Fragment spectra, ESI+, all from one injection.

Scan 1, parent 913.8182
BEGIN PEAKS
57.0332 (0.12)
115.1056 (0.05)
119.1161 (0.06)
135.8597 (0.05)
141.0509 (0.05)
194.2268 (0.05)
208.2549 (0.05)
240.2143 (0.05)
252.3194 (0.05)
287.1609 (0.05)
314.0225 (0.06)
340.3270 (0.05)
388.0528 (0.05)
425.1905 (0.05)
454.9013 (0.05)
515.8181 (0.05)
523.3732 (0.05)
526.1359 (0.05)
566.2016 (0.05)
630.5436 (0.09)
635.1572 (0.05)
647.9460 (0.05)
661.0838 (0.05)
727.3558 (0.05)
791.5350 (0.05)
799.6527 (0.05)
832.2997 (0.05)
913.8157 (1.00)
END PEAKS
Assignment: Best ion formula, uncertain: C57H110NaO6+. This ion alone may not settle the call. Observed at 716 s.

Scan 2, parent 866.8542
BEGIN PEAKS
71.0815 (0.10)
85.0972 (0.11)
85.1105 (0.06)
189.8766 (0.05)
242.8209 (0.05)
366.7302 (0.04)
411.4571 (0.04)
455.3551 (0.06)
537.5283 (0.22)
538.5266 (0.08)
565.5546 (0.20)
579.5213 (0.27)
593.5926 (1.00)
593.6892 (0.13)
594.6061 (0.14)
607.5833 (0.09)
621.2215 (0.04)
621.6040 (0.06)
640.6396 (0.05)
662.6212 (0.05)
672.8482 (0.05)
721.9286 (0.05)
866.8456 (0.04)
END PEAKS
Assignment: Best ion formula, uncertain: C55H112NO5+. Observed at 719 s.

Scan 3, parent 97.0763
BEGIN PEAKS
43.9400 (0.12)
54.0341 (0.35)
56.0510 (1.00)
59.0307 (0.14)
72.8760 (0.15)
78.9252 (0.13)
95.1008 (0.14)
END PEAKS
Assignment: Best ion formula, uncertain: C5H9N2+. Some main peaks are unassigned, so the spectrum may be mixed. Observed at 721 s.

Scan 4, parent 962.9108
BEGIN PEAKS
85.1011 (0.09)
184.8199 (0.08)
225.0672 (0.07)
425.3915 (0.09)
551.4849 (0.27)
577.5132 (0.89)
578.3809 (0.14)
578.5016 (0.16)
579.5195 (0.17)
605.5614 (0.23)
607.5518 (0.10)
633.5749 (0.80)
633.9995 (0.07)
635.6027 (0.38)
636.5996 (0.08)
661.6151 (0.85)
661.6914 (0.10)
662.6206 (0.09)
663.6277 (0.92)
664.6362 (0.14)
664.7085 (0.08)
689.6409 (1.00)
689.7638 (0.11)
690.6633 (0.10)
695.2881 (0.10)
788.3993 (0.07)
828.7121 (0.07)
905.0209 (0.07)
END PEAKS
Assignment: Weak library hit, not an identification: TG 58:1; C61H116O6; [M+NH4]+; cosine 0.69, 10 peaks. Observed at 721 s.

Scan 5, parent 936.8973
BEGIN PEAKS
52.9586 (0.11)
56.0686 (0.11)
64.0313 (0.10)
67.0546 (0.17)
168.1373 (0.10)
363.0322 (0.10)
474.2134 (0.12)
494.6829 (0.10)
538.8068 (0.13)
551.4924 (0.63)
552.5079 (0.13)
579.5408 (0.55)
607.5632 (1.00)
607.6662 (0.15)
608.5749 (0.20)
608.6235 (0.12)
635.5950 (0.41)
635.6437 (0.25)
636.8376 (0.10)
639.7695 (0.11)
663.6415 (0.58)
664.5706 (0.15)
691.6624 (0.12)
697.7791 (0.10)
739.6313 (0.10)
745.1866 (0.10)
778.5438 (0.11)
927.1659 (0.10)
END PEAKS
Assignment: Ion formula C59H118NO6+; adduct and structure open. Observed at 723 s.

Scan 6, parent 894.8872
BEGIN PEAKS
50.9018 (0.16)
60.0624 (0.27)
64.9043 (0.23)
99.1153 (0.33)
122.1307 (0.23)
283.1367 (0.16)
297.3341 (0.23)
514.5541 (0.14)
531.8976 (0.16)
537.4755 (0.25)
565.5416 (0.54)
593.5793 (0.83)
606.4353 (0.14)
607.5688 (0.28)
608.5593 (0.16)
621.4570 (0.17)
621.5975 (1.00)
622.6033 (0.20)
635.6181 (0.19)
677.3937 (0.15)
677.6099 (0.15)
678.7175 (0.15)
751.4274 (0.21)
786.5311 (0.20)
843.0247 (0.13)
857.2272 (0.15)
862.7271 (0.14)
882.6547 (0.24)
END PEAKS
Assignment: Best ion formula, uncertain: C57H116NO5+. Some main peaks are unassigned, so the spectrum may be mixed. Observed at 726 s.

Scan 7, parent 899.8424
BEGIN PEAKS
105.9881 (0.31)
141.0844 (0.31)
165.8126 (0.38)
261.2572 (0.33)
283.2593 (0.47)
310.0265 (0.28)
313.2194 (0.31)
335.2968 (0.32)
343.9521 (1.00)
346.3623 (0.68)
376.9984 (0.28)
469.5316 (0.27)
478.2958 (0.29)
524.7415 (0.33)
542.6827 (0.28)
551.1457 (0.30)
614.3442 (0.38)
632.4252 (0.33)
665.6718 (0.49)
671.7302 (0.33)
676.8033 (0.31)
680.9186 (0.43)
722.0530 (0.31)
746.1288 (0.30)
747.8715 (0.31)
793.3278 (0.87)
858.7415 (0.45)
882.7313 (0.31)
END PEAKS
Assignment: Best ion formula, uncertain: C57H112NaO5+. This ion alone may not settle the call. Observed at 726 s.

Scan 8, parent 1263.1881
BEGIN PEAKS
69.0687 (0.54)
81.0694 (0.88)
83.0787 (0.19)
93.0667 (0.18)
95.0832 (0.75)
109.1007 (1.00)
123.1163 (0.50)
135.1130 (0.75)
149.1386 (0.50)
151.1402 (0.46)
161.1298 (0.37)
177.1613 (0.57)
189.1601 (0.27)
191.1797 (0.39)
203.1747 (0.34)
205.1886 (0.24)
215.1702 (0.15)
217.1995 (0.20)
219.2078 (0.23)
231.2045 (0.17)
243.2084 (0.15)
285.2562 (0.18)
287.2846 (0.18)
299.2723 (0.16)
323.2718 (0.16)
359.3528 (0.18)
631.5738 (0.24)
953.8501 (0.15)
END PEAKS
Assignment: No confident match or formula. Observed at 729 s.

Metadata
Run type: pooled QC
Method: Q-TOF LC-MS/MS positive mode
Project: Metabolomics Workbench ST000331 - GNPS - Effects of Zinc on GI tract metabolites (Part 2: Prostate)
Accession: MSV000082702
